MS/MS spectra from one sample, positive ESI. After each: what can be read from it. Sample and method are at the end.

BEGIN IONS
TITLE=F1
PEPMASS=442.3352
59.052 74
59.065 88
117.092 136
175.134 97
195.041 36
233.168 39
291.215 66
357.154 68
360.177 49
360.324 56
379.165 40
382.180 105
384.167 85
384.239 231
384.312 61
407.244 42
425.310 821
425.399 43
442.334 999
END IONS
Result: [M+NH4]+ of C21H44O8; best candidate, uncertain: PPG (7), CC(O)COC(C)COC(C)COC(C)COC(C)COC(C)COC(C)CO. A better scan would help confirm this. RT 11.5 min.
Peak assignments: 117.092 = C6H13O2+; 175.134 = C9H19O3+; 425.310 = C21H45O8+ (loss of NH3); 442.334 = C21H48NO8+ precursor
Possible structures for C21H44O8 [M+NH4]+ (probability): 0.64 PPG (7), CC(O)COC(C)COC(C)COC(C)COC(C)COC(C)COC(C)CO; 0.36 other

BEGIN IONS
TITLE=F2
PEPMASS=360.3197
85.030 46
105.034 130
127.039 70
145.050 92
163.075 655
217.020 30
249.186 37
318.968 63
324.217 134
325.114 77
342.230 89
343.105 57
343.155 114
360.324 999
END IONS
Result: Ion formula probably C22H43NNaO+. Another ion of the same compound would help confirm this. RT 11.8 min.

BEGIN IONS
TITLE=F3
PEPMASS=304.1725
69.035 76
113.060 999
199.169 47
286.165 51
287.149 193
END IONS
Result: [M+NH4]+ of C14H22O6; best candidate, uncertain: C=C(C)C(=O)OCCOCCOCCOC(=O)C(=C)C. Class: Carboxylic acids and derivatives. RT 12.3 min.
Peak assignments: 69.035 = C4H5O+; 113.060 = C6H9O2+; 199.169 = C12H23O2+; 286.165 = C14H24NO5+ (loss of H2O); 287.149 = C14H23O6+ (loss of NH3)
Possible structures for C14H22O6 [M+NH4]+ (probability): 0.66 C=C(C)C(=O)OCCOCCOCCOC(=O)C(=C)C; 0.34 other

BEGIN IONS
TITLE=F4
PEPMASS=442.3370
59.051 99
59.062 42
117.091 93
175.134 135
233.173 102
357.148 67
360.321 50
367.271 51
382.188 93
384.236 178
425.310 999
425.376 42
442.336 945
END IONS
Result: [M+NH4]+ of C21H44O8; best candidate, uncertain: PPG (7), CC(O)COC(C)COC(C)COC(C)COC(C)COC(C)COC(C)CO. A better scan would help confirm this. RT 13.1 min.
Peak assignments: 117.091 = C6H13O2+; 175.134 = C9H19O3+; 367.271 = C18H39O7+ (loss of C3H9NO); 425.310 = C21H45O8+ (loss of NH3); 442.336 = C21H48NO8+ precursor
Possible structures for C21H44O8 [M+NH4]+ (probability): 0.66 PPG (7), CC(O)COC(C)COC(C)COC(C)COC(C)COC(C)COC(C)CO; 0.34 other

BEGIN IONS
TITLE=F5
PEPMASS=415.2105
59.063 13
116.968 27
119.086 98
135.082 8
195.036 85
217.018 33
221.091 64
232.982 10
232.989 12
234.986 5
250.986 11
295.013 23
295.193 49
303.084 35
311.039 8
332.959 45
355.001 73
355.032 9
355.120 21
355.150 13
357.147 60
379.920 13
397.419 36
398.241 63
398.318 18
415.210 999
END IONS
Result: By mass alone: 135.082 C9H11O+, 119.086 C9H11+. RT 13.6 min.

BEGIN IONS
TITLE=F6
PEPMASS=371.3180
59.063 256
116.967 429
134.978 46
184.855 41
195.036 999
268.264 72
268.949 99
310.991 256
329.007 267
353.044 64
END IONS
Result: Ion formula probably C22H43O4+. This spectrum alone may not be enough to confirm it. Much of the strong signal is not assigned to this ion. RT 14.8 min.

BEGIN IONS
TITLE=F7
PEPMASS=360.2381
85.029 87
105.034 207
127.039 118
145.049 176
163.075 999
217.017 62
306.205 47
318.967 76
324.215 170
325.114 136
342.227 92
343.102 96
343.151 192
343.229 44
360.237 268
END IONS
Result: Candidate ion formulas, none certain: C18H34NO6+ (58% of fragment height). Top candidate: [M+H]+ of C18H33NO6. Assuming C18H34NO6+: fragment formulas: 342.227 C18H32NO5+, 324.215 C18H30NO4+, 163.075 C10H11O2+, 145.049 C6H9O4+, 127.039 C6H7O3+, 105.034 C7H5O+, 85.029 C4H5O2+. RT 15.6 min.

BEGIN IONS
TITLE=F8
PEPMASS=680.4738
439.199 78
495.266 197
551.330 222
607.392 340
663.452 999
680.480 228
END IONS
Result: Likely Tris(2,4-di-tert-butylphenyl)phosphate, CC(C)(C)c1ccc(OP(=O)(Oc2ccc(C(C)(C)C)cc2C(C)(C)C)Oc2ccc(C(C)(C)C)cc2C(C)(C)C)c(C(C)(C)C)c1 or a close isomer (C42H63O4P, [M+NH4]+). RT 16.9 min.
Peak assignments: 495.266 = C30H40O4P+; 551.330 = C34H48O4P+; 607.392 = C38H56O4P+ (loss of C4H11N); 663.452 = C42H64O4P+ (loss of NH3); 680.480 = C42H67NO4P+ precursor
Possible structures for C42H63O4P [M+NH4]+ (probability): 0.36 Tris(2,4-di-tert-butylphenyl)phosphate, CC(C)(C)c1ccc(OP(=O)(Oc2ccc(C(C)(C)C)cc2C(C)(C)C)Oc2ccc(C(C)(C)C)cc2C(C)(C)C)c(C(C)(C)C)c1; 0.04 tris(3,5-ditert-butylphenyl) phosphate, CC(C)(C)c1cc(OP(=O)(Oc2cc(C(C)(C)C)cc(C(C)(C)C)c2)Oc2cc(C(C)(C)C)cc(C(C)(C)C)c2)cc(C(C)(C)C)c1; 0.60 other

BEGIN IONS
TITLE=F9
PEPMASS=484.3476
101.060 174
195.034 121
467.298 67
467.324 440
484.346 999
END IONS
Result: Neutral losses: NH3 to 467.324. Candidate ion formulas, none certain: C23H50NO9+ (87% of fragment height). Top candidate: [M+NH4]+ of C23H46O9. Assuming C23H50NO9+: assigned ions: 467.324 C23H47O9+, 101.060 C5H9O2+. RT 17.9 min.

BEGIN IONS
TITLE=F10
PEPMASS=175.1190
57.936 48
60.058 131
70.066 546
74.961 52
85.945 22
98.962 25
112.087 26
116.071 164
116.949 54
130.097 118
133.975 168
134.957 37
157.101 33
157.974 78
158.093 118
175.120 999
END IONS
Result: [M+H]+ of C6H14N4O2; a weak lead is Arginine, NC(N)=NCCCC(N)C(=O)O or something close to it. Class: Carboxylic acids and derivatives. RT 18.0 min.
Peak assignments: 70.066 = C4H8N+; 112.087 = C5H10N3+ (loss of CH5NO2); 116.071 = C5H10NO2+ (loss of CH5N3); 130.097 = C5H12N3O+ (loss of CH3NO); 158.093 = C6H12N3O2+ (loss of NH3); 175.120 = C6H15N4O2+ precursor
Possible structures for C6H14N4O2 [M+H]+ (probability): 0.44 Arginine, NC(N)=NCCCC(N)C(=O)O; 0.05 2-amino-3-(diaminomethylideneamino)pentanoic acid, CCC(N=C(N)N)C(N)C(=O)O; 0.51 other

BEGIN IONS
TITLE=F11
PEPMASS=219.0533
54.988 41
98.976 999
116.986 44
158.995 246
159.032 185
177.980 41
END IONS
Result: Likely metal adduct ion. RT 18.2 min.

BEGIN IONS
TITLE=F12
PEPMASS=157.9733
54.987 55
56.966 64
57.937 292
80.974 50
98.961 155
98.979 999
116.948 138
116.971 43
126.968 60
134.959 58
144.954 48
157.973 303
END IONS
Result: Likely inorganic or metal-containing ion. RT 18.3 min.

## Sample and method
Sample origin: Homo sapiens
Time: 3 months
Method: positive mode
Material: serum
Treatment: aromatase inhibitor therapy
Clinical group: no significant arthralgia, stayed on therapy
Project: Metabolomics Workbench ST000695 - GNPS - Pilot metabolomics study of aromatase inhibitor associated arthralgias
